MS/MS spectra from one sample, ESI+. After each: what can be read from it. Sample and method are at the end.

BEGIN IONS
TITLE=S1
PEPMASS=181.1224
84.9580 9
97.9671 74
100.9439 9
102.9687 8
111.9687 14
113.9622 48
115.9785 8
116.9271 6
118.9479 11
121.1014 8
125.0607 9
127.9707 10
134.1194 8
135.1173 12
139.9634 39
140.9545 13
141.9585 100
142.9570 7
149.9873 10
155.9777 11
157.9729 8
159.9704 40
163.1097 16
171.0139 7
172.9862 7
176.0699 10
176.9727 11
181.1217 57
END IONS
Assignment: Reads as inorganic or metal-containing ion. Retention time: 4.2 min.

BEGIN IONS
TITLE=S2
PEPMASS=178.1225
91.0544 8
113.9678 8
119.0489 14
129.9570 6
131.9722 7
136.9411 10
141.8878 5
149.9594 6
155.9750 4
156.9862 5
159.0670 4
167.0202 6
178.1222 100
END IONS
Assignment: The ion is C11H16NO+. Retention time: 4.2 min.

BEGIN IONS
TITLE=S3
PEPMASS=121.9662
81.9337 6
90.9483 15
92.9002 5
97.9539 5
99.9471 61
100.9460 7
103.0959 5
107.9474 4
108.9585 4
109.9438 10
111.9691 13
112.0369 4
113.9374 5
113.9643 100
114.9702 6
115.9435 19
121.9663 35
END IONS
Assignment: Reads as inorganic or metal-containing ion. Retention time: 4.3 min.

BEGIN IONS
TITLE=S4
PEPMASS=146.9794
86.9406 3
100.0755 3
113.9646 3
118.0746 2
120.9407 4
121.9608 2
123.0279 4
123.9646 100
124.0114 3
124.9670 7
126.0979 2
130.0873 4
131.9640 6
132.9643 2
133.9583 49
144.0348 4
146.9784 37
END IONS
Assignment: Reads as inorganic or metal-containing ion. Retention time: 4.3 min.

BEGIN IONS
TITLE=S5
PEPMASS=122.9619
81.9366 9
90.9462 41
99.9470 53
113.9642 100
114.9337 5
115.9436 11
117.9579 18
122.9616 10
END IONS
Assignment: Reads as inorganic or metal-containing ion. Retention time: 4.3 min.

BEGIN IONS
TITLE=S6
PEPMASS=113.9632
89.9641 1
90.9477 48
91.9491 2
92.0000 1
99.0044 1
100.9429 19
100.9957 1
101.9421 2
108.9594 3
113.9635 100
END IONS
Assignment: Reads as inorganic or metal-containing ion. Retention time: 4.3 min.

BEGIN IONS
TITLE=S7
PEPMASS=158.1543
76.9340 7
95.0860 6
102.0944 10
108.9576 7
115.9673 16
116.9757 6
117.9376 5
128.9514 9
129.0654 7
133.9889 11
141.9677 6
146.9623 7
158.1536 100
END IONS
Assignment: Tentative composition C9H20NO+. A better scan would help confirm this. Retention time: 4.4 min.

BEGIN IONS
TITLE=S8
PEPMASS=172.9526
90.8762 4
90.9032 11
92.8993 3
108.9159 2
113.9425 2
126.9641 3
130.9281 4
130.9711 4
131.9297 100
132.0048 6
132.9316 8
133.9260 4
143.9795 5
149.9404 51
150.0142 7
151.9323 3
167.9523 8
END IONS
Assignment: Reads as inorganic or metal-containing ion. Retention time: 4.4 min.

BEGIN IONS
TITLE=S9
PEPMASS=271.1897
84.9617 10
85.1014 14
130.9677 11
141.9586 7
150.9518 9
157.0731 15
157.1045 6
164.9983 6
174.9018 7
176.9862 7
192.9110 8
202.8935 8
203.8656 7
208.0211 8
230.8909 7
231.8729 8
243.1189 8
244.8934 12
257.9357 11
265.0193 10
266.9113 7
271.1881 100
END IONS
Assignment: Tentative composition C15H27O4+. The call may need more than this one scan. Retention time: 4.5 min.

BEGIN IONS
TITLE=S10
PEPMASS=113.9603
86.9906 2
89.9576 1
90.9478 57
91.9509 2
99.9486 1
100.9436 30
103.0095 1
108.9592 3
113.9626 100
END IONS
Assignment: Reads as inorganic or metal-containing ion. Retention time: 4.5 min.

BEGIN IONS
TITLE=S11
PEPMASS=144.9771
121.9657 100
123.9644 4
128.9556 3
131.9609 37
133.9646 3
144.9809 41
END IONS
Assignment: Reads as inorganic or metal-containing ion. Retention time: 4.5 min.

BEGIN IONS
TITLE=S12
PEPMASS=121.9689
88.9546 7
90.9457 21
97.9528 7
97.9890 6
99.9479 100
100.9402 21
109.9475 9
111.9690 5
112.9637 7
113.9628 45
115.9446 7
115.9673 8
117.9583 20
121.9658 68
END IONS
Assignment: Reads as inorganic or metal-containing ion. Retention time: 4.6 min.

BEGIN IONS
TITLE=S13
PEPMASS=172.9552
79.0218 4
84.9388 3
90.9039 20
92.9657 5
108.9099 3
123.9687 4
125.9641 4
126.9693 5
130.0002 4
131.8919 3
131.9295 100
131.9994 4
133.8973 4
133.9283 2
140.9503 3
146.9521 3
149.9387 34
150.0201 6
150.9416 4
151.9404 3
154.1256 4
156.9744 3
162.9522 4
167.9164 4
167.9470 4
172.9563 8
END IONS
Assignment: Reads as inorganic or metal-containing ion. Retention time: 4.6 min.

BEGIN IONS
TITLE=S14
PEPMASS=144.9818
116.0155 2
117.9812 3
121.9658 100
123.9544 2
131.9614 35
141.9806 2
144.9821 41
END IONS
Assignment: Reads as inorganic or metal-containing ion. Retention time: 4.6 min.

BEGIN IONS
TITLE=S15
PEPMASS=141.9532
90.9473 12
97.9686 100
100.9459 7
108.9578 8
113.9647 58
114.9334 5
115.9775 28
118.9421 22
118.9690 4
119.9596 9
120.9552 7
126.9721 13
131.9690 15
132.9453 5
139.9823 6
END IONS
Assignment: Reads as inorganic or metal-containing ion. Retention time: 4.6 min.

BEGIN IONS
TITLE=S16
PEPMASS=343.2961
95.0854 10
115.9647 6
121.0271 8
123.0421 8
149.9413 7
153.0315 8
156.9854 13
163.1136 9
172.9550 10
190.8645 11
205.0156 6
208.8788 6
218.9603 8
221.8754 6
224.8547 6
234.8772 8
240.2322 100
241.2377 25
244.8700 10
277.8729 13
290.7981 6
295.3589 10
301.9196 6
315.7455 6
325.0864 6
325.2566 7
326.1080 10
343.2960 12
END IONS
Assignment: Tentative composition C19H39N2O3+. Likely class: Carboxylic acids and derivatives. Retention time: 4.7 min.
Peaks:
- 95.0854: C7H11+
- 121.0271: C7H5O2+
- 240.2322: C15H30NO+
- 343.2960: C19H39N2O3+ (precursor)

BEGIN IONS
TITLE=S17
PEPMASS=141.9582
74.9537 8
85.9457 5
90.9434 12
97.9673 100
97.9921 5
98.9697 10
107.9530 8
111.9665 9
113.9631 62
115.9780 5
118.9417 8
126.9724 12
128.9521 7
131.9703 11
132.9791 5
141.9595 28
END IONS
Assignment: Reads as inorganic or metal-containing ion. Retention time: 4.7 min.

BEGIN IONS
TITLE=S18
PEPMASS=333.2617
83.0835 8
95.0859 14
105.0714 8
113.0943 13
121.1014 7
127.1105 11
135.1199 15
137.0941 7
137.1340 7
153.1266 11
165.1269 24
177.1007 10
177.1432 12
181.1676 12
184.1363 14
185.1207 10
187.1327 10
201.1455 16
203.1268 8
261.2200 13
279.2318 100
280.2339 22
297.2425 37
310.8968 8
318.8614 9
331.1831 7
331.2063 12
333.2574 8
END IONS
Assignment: C18H37O5+; most likely C18H36O5 as [M+H]+. No structure assigned. A better scan would help confirm this. Retention time: 4.8 min.
Chance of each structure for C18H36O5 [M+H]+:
- Isophloionolic acid, O=C(O)CCCCCCCC(O)C(O)CCCCCCCCO 0.13
- 9,10,13-trihydroxystearic acid, CCCCCC(O)CCC(O)C(O)CCCCCCCC(=O)O 0.05
- 9,10,12-trihydroxyoctadecanoic acid, CCCCCCC(O)CC(O)C(O)CCCCCCCC(=O)O 0.04
- not listed 0.78
Peaks:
- 95.0859: C7H11+
- 121.1014: C9H13+
- 127.1105: C8H15O+
- 153.1266: C10H17O+
- 165.1269: C11H17O+
- 187.1327: C10H19O3+
- 203.1268: C10H19O4+
- 261.2200: C18H29O+
- 279.2318: C18H31O2+
- 297.2425: C18H33O3+

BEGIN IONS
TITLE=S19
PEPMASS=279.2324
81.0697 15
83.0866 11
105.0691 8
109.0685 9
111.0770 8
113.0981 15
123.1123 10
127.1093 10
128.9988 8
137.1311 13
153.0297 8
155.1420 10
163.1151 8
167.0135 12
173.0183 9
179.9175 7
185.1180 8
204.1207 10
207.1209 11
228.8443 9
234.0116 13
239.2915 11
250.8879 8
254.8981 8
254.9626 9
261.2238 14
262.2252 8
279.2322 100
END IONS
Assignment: The ion is C18H31O2+. Possibly formed in the source. Retention time: 4.8 min.

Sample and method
MS platform: maXis
Study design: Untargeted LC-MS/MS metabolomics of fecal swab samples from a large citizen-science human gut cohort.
Run details: run type: blank
Data set: AmericanGut3K dataset
MassIVE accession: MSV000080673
